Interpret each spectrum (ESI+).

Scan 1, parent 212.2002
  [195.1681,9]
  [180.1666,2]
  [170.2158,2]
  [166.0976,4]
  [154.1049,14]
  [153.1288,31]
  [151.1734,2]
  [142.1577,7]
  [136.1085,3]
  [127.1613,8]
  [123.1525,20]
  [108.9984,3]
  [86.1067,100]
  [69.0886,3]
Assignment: Ion formula probably C13H26NO+. Much of the strong signal is not assigned to this ion. tR 1537 s.

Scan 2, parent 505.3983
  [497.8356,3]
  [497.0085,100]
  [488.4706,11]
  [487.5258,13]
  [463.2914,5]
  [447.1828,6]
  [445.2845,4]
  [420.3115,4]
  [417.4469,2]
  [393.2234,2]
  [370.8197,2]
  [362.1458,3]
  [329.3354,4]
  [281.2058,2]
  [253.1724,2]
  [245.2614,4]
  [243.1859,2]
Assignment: Ion formula probably C30H53N2O4+. This scan alone may not settle the call. Much of the strong signal is not assigned to this ion. tR 1545 s.

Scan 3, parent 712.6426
  [551.5308,29]
  [523.5055,40] "C34H67O3+ (loss of C9H19NO3)"
  [495.4753,39] "C32H63O3+"
  [467.4367,54]
  [439.4028,100]
  [411.3706,6]
Assignment: Ion formula probably C43H86NO6+. tR 1548 s.

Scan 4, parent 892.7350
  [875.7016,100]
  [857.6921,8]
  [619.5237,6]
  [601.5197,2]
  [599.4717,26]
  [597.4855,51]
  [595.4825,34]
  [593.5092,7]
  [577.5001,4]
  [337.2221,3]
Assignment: Ion formula C57H98NO6+; adduct and structure open. tR 1553 s.

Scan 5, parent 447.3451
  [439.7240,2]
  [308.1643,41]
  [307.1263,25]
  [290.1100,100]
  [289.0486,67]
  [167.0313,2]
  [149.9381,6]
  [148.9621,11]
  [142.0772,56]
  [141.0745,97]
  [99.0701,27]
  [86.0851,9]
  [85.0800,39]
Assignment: Ion formula probably C28H47O4+. This scan alone may not settle the call. Much of the strong signal is not assigned to this ion. tR 1557 s.

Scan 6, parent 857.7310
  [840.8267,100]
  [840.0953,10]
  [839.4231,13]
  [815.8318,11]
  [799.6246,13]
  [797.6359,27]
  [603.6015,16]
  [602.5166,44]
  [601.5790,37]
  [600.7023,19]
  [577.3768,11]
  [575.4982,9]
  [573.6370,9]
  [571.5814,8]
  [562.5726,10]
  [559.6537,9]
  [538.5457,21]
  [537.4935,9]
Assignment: Ion formula probably C53H97N2O6+. This ion alone may not settle the call. tR 1567 s.

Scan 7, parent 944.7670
  [927.7438,54] "C61H99O6+ (loss of NH3)"
  [909.7299,5] "C61H97O5+ (loss of H2O + NH3)"
  [649.5249,4]
  [647.4767,16]
  [645.4683,3]
  [625.4834,14] "C40H65O5+"
  [623.5077,100] "C44H65NO+•"
  [621.5417,5]
  [601.6033,2]
  [599.4920,38] "C38H65NO4+•"
  [597.5645,6]
  [339.2383,2]
  [337.2438,14]
  [287.1849,3]
  [269.1736,4]
Assignment: Ion formula C61H102NO6+; adduct and structure open. This scan alone may not settle the call. tR 1581 s.

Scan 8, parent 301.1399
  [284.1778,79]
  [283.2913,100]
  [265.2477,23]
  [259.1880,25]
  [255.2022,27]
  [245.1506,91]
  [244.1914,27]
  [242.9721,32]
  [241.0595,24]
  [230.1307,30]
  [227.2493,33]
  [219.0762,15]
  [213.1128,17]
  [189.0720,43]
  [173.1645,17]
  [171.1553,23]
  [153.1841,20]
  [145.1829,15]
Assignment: Ion formula probably C16H22NaO4+. tR 1589 s.

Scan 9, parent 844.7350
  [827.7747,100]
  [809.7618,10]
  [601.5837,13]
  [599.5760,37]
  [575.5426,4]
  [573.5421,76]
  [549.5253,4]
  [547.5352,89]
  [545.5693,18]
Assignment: Ion formula probably C53H98NO6+. This scan alone may not settle the call. tR 1590 s.

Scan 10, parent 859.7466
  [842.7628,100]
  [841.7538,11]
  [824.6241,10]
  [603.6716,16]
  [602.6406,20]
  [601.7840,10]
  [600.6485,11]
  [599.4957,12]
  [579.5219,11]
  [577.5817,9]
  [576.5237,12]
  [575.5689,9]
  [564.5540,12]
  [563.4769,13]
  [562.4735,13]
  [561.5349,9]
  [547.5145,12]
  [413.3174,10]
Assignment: Ion formula probably C53H99N2O6+. This ion alone may not settle the call. tR 1592 s.

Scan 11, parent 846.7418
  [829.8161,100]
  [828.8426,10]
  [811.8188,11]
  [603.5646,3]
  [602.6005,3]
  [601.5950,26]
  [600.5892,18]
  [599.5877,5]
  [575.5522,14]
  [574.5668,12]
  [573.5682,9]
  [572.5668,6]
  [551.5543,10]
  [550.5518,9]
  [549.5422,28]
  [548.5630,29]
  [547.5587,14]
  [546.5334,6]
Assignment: Ion formula probably C53H98NO6+. What was isolated is the M+2 isotope of that ion. tR 1595 s.

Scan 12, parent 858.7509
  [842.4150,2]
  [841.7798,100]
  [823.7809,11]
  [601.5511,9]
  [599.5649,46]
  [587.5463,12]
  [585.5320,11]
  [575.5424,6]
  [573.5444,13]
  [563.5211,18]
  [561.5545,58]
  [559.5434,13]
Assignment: Ion formula probably C54H100NO6+. Much of the strong signal is not assigned to this ion. tR 1611 s.

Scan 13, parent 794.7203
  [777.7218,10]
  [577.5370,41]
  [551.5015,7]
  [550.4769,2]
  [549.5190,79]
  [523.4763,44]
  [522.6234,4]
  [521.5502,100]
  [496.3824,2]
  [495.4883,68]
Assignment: Ion formula probably C49H96NO6+. tR 1616 s.

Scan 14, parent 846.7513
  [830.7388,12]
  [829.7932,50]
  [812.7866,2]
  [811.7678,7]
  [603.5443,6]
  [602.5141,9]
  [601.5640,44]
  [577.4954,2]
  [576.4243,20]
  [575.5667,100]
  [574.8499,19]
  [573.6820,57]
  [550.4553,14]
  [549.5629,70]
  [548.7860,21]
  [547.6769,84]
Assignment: Ion formula C53H100NO6+; adduct and structure open. This scan alone may not settle the call. tR 1617 s.

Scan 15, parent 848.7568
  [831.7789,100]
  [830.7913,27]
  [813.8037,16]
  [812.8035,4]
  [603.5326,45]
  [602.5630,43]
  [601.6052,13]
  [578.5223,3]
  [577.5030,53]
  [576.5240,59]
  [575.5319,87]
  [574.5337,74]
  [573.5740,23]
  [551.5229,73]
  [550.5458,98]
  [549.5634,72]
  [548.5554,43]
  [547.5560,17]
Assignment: Ion formula probably C53H100NO6+. What was isolated is the M+2 isotope of that ion. tR 1620 s.

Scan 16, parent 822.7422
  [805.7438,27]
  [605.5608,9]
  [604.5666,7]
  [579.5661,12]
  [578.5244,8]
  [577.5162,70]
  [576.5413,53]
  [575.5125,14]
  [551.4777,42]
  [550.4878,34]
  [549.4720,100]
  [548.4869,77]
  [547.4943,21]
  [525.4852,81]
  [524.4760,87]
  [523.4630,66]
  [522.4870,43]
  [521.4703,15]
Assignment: Ion formula probably C51H98NO6+. What was isolated is the M+2 isotope of that ion. tR 1620 s.

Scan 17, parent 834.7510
  [817.7694,21]
  [799.7904,2]
  [603.5681,3]
  [591.6169,2]
  [589.5813,21]
  [577.5580,7] "C38H73O3+"
  [575.5607,79]
  [563.5408,49] "C37H71O3+"
  [561.5594,93] "C38H73O2+"
  [549.5475,43]
  [547.5392,12]
  [537.5501,100]
  [535.5853,59]
Assignment: Ion formula probably C52H100NO6+. tR 1635 s.

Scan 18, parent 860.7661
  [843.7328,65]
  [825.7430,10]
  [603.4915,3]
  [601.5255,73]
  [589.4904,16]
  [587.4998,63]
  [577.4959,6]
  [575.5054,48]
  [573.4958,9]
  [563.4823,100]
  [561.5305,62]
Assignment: Ion formula probably C54H102NO6+. This scan alone may not settle the call. tR 1636 s.

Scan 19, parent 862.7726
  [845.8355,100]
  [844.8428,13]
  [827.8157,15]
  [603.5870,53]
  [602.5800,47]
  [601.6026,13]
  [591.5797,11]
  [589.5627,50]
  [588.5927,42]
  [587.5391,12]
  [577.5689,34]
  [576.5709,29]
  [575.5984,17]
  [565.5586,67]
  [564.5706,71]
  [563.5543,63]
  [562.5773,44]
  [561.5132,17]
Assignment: Ion formula probably C54H102NO6+. What was isolated is the M+2 isotope of that ion. tR 1638 s.

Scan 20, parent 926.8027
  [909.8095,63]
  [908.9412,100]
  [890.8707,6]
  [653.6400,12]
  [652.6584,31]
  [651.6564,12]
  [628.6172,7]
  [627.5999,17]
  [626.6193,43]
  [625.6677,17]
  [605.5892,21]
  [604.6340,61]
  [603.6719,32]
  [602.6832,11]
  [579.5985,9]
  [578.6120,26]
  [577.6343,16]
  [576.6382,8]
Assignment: Ion formula probably C59H106NO6+. What was isolated is the M+2 isotope of that ion. tR 1640 s.

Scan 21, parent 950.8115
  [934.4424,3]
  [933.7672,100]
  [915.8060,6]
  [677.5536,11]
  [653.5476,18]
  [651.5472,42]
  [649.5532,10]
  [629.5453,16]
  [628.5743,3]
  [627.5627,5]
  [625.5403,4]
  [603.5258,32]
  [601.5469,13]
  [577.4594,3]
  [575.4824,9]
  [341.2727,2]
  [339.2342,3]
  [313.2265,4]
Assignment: Ion formula probably C61H108NO6+. tR 1642 s.

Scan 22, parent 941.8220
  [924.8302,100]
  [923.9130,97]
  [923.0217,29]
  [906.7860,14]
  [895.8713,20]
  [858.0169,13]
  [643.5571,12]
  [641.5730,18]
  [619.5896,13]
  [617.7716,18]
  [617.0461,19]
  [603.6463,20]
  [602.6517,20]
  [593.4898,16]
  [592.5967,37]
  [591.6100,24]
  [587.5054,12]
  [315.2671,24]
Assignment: Ion formula probably C59H109N2O6+. This ion alone may not settle the call. tR 1651 s.

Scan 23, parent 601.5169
  [601.5186,100] "C39H69O4+ (precursor)"
  [545.4929,10] "C36H65O3+ (loss of C3H4O)"
  [265.2526,18] "C18H33O+"
  [263.2369,25] "C18H31O+"
  [247.2420,10] "C18H31+"
  [163.1482,12] "C12H19+"
  [161.1326,10] "C12H17+"
  [149.1325,20] "C11H17+"
  [137.1325,13] "C10H17+"
  [135.1168,30] "C10H15+"
  [133.1012,9] "C10H13+"
  [123.1167,25] "C9H15+"
  [121.1011,33] "C9H13+"
  [109.1010,41] "C8H13+"
  [107.0854,15] "C8H11+"
  [97.1009,19] "C7H13+"
  [95.0853,62] "C7H11+"
  [93.0696,14] "C7H9+"
Assignment: Ion formula probably C39H69O4+. tR 1652 s.

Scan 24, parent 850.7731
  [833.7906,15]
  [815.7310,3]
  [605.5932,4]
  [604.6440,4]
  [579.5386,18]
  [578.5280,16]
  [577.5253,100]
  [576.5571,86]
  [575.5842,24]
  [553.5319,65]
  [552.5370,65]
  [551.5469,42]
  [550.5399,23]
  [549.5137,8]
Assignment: Ion formula C53H102NO6+; adduct and structure open. What was isolated is the M+2 isotope of that ion. tR 1655 s.

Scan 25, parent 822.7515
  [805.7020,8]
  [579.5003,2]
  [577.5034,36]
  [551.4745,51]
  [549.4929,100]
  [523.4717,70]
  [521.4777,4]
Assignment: Ion formula C51H100NO6+; adduct and structure open. tR 1656 s.

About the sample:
Mass spectrometer: LTQ Velos ETD
Method: LC-MS/MS lipidomics positive mode
Run type: pooled QC
Project: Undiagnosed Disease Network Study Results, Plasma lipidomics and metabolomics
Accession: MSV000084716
